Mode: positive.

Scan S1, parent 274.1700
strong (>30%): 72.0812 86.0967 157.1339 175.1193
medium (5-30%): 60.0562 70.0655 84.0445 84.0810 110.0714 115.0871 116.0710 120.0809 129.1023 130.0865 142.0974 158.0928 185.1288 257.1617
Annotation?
Low-mass fragments fit 157.1339 C8H17N2O+, 142.0974 C6H12N3O+, 129.1023 C6H13N2O+, 115.0871 C5H11N2O+, 110.0714 C5H8N3+, 86.0967 C5H12N+, 84.0810 C5H10N+, 84.0445 C4H6NO+, 72.0812 C4H10N+, 70.0655 C4H8N+. No formula scored well. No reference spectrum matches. Eluted at 0.6 min.

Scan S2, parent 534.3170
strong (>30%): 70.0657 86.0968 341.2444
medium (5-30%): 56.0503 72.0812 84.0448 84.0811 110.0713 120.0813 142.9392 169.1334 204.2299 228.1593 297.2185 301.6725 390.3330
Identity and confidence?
Low-mass fragments fit 120.0813 C8H10N+, 110.0713 C5H8N3+, 86.0968 C5H12N+, 84.0811 C5H10N+, 84.0448 C4H6NO+, 72.0812 C4H10N+, 70.0657 C4H8N+. Tentative formulas, best first: C28H44N3O7+ (score 0.32, explains 78%). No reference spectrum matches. Eluted at 4.3 min.

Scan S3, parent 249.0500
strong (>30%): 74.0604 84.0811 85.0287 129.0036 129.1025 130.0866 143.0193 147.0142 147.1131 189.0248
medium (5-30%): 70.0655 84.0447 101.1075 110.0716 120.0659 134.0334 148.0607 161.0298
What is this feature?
Low-mass fragments fit 85.0287 C4H5O2+, 84.0447 C4H6NO+, 74.0604 C3H8NO+, 70.0655 C4H8N+. No formula scored well. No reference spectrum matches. Eluted at 0.3 min.

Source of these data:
Species: Mus musculus
Acquired on: Q Exactive
Preparation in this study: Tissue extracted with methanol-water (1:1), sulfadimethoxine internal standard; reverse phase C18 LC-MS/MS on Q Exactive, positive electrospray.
This injection: extract: methanol-water (1:1); material: caecum; method: reverse phase C18, positive ESI, Q Exactive
Data set: ABX 3D Mouse Plates 1-16
MassIVE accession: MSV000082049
